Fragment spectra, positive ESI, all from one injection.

{"title": "S1", "selected_ion_mz": 183.9879, "productMz": [102.0328, 108.0021, 109.0077, 122.0057, 123.0108, 124.0004, 130.0400, 132.9967, 138.9661, 164.9701, 165.9771, 166.9824, 167.9736, 183.9870], "intensity": [2, 35, 4, 37, 4, 1, 7, 2, 9, 2, 100, 15, 7, 4], "ion": ["", "C6H4S+•", "", "C6H4NS+ (loss of CH2OS)", "", "", "", "", "", "", "C7H4NS2+ (loss of H2O)", "", "", "C7H6NOS2+ precursor"]}
Annotation: Tentatively 2-hydroxysulfanyl-1,3-benzothiazole, OSc1nc2ccccc2s1 (C7H5NOS2, [M+H]+). It comes off at 274 s.
Ranked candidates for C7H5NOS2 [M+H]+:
2-hydroxysulfanyl-1,3-benzothiazole, OSc1nc2ccccc2s1 (0.60)
something else (0.40)

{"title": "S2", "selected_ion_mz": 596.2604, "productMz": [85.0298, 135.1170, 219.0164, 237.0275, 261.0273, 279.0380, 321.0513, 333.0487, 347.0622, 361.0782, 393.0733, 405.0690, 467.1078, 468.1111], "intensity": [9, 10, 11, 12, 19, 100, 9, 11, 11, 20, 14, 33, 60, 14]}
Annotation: Fragments with one fitting formula: 135.1170 C10H15+. It comes off at 334 s.

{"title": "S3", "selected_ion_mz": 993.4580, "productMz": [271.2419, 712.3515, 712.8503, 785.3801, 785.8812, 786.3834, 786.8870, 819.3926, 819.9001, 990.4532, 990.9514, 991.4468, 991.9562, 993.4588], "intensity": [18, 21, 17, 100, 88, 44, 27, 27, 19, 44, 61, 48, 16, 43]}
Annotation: No confident match or formula. It comes off at 352 s.

{"title": "S4", "selected_ion_mz": 418.2579, "productMz": [117.0341, 145.0289, 146.0318, 177.0543, 178.0569, 248.1268], "intensity": [8, 26, 5, 100, 9, 10], "ion": ["C8H5O+", "C9H5O2+", "", "C10H9O3+", "", "C14H18NO3+"]}
Annotation: Best ion formula, uncertain: C24H36NO5+. It comes off at 420 s.

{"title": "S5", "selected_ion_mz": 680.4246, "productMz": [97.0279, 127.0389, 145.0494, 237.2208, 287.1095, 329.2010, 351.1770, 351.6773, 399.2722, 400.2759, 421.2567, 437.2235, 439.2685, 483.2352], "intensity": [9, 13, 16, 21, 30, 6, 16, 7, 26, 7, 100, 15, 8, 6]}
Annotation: Best ion formula, uncertain: C33H62NO13+. This ion alone may not settle the call. Some main peaks are unassigned, so the spectrum may be mixed. It comes off at 466 s.

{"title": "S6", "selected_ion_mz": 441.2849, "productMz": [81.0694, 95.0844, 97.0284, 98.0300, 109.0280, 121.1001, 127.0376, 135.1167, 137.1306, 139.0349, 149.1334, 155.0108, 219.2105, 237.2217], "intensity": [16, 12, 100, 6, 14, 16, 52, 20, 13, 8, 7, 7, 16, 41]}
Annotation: Fragments with one fitting formula: 149.1334 C11H17+, 135.1167 C10H15+, 81.0694 C6H9+. It comes off at 482 s.

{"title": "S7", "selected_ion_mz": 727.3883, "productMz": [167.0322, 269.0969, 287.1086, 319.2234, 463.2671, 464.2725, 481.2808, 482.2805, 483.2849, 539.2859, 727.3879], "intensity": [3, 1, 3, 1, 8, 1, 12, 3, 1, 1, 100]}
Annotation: Unassigned. It comes off at 483 s.

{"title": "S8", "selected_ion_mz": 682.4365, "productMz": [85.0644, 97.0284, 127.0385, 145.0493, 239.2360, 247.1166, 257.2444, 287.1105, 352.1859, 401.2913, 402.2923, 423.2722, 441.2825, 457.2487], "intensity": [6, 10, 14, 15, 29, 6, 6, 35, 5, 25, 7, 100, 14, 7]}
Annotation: Composition C33H64NO13+; not identified further. This ion alone may not settle the call. It comes off at 493 s.

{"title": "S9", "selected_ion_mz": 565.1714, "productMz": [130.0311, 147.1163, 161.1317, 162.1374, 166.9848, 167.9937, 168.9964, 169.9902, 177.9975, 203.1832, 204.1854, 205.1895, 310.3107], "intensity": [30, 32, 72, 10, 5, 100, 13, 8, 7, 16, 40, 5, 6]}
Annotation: Fragments with one fitting formula: 161.1317 C12H17+, 147.1163 C11H15+. It comes off at 553 s.

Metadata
Source given for the study: food metagenome
MS platform: maXis
Preparation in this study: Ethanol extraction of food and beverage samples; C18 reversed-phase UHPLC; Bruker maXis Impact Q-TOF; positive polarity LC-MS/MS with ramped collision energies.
Sample: extract: ethanol; method: C18 RP-UHPLC, Bruker maXis Impact Q-TOF, positive mode LC-MS/MS; material: food and beverage
Study: Global Foodomics dataset 3500
Repository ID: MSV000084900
